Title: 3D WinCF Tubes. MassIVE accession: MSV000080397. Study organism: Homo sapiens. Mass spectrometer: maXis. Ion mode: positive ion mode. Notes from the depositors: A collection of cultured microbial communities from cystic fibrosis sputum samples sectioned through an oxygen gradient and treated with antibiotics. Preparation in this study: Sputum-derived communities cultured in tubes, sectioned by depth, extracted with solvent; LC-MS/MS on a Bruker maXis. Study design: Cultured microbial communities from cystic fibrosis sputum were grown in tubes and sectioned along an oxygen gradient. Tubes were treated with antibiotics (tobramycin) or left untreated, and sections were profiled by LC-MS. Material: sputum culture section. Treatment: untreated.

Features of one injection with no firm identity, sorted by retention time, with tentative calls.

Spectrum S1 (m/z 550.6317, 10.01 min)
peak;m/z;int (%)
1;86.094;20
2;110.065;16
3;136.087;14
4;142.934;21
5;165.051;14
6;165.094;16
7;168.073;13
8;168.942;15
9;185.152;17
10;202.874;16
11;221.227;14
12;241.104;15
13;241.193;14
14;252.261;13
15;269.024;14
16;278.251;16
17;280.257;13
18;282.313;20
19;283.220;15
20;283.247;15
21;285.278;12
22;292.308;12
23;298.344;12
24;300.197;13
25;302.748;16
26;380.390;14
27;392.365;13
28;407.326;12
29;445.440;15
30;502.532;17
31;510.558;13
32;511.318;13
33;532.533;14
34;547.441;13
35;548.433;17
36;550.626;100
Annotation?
Ion formula probably C38H80N+. A better scan would help confirm this. Much of the strong signal is not assigned to this ion.

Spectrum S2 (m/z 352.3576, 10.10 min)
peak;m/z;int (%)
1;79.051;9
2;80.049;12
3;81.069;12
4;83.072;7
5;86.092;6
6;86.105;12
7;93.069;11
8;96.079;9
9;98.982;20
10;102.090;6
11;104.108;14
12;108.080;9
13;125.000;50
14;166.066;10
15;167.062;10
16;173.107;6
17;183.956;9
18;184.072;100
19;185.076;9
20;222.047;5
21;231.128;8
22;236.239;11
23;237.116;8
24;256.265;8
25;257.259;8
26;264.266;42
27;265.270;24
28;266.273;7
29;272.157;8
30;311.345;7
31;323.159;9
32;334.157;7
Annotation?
By mass alone: 108.080 C7H10N+, 81.069 C6H9+, 80.049 C5H6N+.

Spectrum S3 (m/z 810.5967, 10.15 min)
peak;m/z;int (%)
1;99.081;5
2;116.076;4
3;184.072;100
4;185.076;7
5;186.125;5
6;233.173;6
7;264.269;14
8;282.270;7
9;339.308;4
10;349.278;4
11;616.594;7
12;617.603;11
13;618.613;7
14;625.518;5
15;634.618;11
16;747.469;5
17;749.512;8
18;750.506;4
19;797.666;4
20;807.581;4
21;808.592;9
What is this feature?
Likely the lipid PC 38:4 (C46H84NO8P, [M+H]+).
Peaks:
617.603 = C45H77+
264.269 = C18H34N+
233.173 = C12H25O4+
99.081 = C6H11O+
